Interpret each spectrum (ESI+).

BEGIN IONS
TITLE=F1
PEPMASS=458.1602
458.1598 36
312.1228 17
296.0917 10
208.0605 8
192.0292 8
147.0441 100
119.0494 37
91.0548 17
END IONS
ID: C27H24NO6+; most likely C27H23NO6 as [M+H]+. No structure assigned. CE 27.5.
Fragment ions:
458.1598 precursor
312.1228 C18H18NO4+
296.0917 C17H14NO4+
208.0605 C10H10NO4+
192.0292 C9H6NO4+
147.0441 C9H7O2+
119.0494 C8H7O+
91.0548 C7H7+

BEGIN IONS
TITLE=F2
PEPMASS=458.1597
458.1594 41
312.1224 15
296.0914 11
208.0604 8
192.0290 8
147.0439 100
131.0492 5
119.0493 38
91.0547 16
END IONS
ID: C27H24NO6+; most likely C27H23NO6 as [M+H]+. No structure assigned. CE 27.5.
Fragment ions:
458.1594 precursor
312.1224 C18H18NO4+
296.0914 C17H14NO4+
208.0604 C10H10NO4+
192.0290 C9H6NO4+
147.0439 C9H7O2+
131.0492 C9H7O+
119.0493 C8H7O+
91.0547 C7H7+

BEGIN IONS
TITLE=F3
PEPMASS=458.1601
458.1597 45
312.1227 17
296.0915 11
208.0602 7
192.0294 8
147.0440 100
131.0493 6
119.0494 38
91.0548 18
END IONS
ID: C27H24NO6+; most likely C27H23NO6 as [M+H]+. No structure assigned. CE 27.5.
Fragment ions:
458.1597 precursor
312.1227 C18H18NO4+
296.0915 C17H14NO4+
208.0602 C10H10NO4+
192.0294 C9H6NO4+
147.0440 C9H7O2+
131.0493 C9H7O+
119.0494 C8H7O+
91.0548 C7H7+

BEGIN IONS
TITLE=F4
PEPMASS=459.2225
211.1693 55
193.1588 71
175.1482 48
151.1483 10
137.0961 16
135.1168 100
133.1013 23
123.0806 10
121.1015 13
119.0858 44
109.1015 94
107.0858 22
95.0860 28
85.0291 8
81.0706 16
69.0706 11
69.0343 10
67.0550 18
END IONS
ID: Tentatively CC1=CC(=O)CC(C)(C)C1CCC(C)OC1OC(COC(=O)CC(=O)O)C(O)C(O)C1O or a related isomer (C22H34O10, [M+H]+). Likely class: Fatty Acyls. CE 27.5.
Possible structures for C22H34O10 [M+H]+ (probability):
CC1=CC(=O)CC(C)(C)C1CCC(C)OC1OC(COC(=O)CC(=O)O)C(O)C(O)C1O, p=68%
something else, p=32%
Fragment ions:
211.1693 C13H23O2+
193.1588 C13H21O+
175.1482 C13H19+
151.1483 C11H19+
137.0961 C9H13O+
135.1168 C10H15+
133.1013 C10H13+
123.0806 C8H11O+
121.1015 C9H13+
119.0858 C9H11+
109.1015 C8H13+
107.0858 C8H11+
95.0860 C7H11+
85.0291 C4H5O2+
81.0706 C6H9+
69.0706 C5H9+
69.0343 C4H5O+
67.0550 C5H7+

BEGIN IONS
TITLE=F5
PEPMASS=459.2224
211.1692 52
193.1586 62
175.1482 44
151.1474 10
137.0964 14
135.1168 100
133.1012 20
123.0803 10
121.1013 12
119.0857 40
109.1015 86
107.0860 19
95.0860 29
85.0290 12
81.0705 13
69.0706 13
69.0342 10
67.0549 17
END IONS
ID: Tentatively CC1=CC(=O)CC(C)(C)C1CCC(C)OC1OC(COC(=O)CC(=O)O)C(O)C(O)C1O or a related isomer (C22H34O10, [M+H]+). Likely class: Fatty Acyls. CE 27.5.
Possible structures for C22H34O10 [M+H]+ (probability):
CC1=CC(=O)CC(C)(C)C1CCC(C)OC1OC(COC(=O)CC(=O)O)C(O)C(O)C1O, p=68%
something else, p=32%
Fragment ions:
211.1692 C13H23O2+
193.1586 C13H21O+
175.1482 C13H19+
151.1474 C11H19+
137.0964 C9H13O+
135.1168 C10H15+
133.1012 C10H13+
123.0803 C8H11O+
121.1013 C9H13+
119.0857 C9H11+
109.1015 C8H13+
107.0860 C8H11+
95.0860 C7H11+
85.0290 C4H5O2+
81.0705 C6H9+
69.0706 C5H9+
69.0342 C4H5O+
67.0549 C5H7+

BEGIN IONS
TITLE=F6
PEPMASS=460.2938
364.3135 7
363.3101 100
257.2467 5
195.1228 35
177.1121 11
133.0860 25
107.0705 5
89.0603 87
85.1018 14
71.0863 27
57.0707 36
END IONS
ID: Tentatively CCCCCCCCCCCCOCCOCCOCCOCCOS(=O)(=O)O or a related isomer (C20H42O8S, [M+NH4]+). Likely class: Organic sulfuric acids and derivatives. CE 27.5.
Possible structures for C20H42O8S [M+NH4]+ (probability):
CCCCCCCCCCCCOCCOCCOCCOCCOS(=O)(=O)O, p=56%
something else, p=44%
Fragment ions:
363.3101 C20H43O5+
195.1228 C8H19O5+
177.1121 C8H17O4+
133.0860 C6H13O3+
107.0705 C4H11O3+
89.0603 C4H9O2+
85.1018 C6H13+
71.0863 C5H11+
57.0707 C4H9+

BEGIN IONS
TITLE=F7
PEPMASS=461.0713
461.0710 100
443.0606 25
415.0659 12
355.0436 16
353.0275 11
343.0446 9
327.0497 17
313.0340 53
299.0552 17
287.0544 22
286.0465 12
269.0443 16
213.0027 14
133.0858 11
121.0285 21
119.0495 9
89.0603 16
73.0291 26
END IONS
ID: Precursor loses H2O to 443.0606, CH2O2 to 415.0659. By mass alone: 133.0858 C6H13O3+, 89.0603 C4H9O2+. No formula scored well. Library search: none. CE 27.5.

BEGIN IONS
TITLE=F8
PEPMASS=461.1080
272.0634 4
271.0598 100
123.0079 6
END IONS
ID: Tentatively Oroxyloside, COc1c(OC2OC(C(=O)O)C(O)C(O)C2O)cc2oc(-c3ccccc3)cc(=O)c2c1O or a related isomer (C22H20O11, [M+H]+). Likely class: Flavonoids. CE 27.5.
Fragment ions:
271.0598 C15H11O5+

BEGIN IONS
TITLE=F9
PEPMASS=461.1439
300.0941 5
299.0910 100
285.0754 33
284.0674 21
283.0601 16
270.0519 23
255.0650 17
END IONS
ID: Tentatively 6,4'-Dimethoxyisoflavone-7-glucoside, COc1ccc(-c2coc3cc(OC4OC(CO)C(O)C(O)C4O)c(OC)cc3c2=O)cc1 or a related isomer (C23H24O10, [M+H]+). CE 27.5.
Fragment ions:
299.0910 C17H15O5+
285.0754 C16H13O5+
284.0674 C16H12O5+•
283.0601 C16H11O5+
270.0519 C15H10O5+•
255.0650 C15H11O4+

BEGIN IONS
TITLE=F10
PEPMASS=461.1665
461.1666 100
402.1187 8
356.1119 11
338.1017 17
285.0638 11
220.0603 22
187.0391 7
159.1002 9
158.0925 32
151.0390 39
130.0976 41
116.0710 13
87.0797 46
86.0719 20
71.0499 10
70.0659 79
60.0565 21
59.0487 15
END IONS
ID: Best ion formula, uncertain: C21H25N4O8+. CE 27.5.
Fragment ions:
461.1666 precursor
402.1187 C20H20NO8+
356.1119 C17H16N4O5+•
285.0638 C15H11NO5+•
220.0603 C11H10NO4+
187.0391 C11H7O3+
158.0925 C6H12N3O2+
151.0390 C8H7O3+
130.0976 C5H12N3O+
116.0710 C5H10NO2+
87.0797 C5H11O+
86.0719 C3H8N3+
71.0499 C4H7O+
70.0659 C4H8N+
59.0487 C3H7O+

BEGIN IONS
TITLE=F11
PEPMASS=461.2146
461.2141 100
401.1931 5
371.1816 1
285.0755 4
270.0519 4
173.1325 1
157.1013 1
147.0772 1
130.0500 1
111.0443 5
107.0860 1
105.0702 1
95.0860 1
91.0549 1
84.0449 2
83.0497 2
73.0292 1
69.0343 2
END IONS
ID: Best ion formula, uncertain: C23H34NaO8+. CE 27.5.
Fragment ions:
461.2141 precursor
401.1931 C21H30NaO6+
173.1325 C13H17+
157.1013 C12H13+
111.0443 C6H7O2+
107.0860 C8H11+
105.0702 C8H9+
95.0860 C7H11+
91.0549 C7H7+
83.0497 C5H7O+
73.0292 C3H5O2+
69.0343 C4H5O+

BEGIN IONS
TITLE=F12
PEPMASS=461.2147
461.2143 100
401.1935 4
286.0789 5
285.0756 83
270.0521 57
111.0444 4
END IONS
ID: No formula scored well. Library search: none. CE 27.5.

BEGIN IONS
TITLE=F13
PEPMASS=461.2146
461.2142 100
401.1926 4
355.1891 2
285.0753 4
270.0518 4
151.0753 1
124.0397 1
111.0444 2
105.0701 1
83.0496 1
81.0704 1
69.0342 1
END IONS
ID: By mass alone: 124.0397 C6H6NO2+, 111.0444 C6H7O2+, 105.0701 C8H9+, 83.0496 C5H7O+, 81.0704 C6H9+. No formula scored well. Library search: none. CE 27.5.

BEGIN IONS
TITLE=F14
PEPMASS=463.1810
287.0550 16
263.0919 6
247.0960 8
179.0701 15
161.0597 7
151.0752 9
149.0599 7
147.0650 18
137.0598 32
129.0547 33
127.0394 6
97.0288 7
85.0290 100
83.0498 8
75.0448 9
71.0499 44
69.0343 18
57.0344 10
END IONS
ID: Likely Forsythoside E, CC1OC(OCC2OC(OCCc3ccc(O)c(O)c3)C(O)C(O)C2O)C(O)C(O)C1O or a close isomer (C20H30O12, [M+H]+). Likely class: Organooxygen compounds. CE 27.5.
Fragment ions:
247.0960 C14H15O4+
179.0701 C10H11O3+
161.0597 C10H9O2+
151.0752 C9H11O2+
149.0599 C9H9O2+
147.0650 C6H11O4+
137.0598 C8H9O2+
129.0547 C6H9O3+
127.0394 C6H7O3+
97.0288 C5H5O2+
85.0290 C4H5O2+
83.0498 C5H7O+
75.0448 C3H7O2+
71.0499 C4H7O+
69.0343 C4H5O+
57.0344 C3H5O+

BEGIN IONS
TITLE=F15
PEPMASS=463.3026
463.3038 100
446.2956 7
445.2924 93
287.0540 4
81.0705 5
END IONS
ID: C25H44NaO6+; most likely C25H44O6 as [M+Na]+. No structure assigned. CE 27.5.
Fragment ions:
463.3038 precursor
445.2924 C25H42NaO5+
81.0705 C6H9+

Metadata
Species named by the depositors: Scutellaria barbata
Instrument: Q Exactive
Project: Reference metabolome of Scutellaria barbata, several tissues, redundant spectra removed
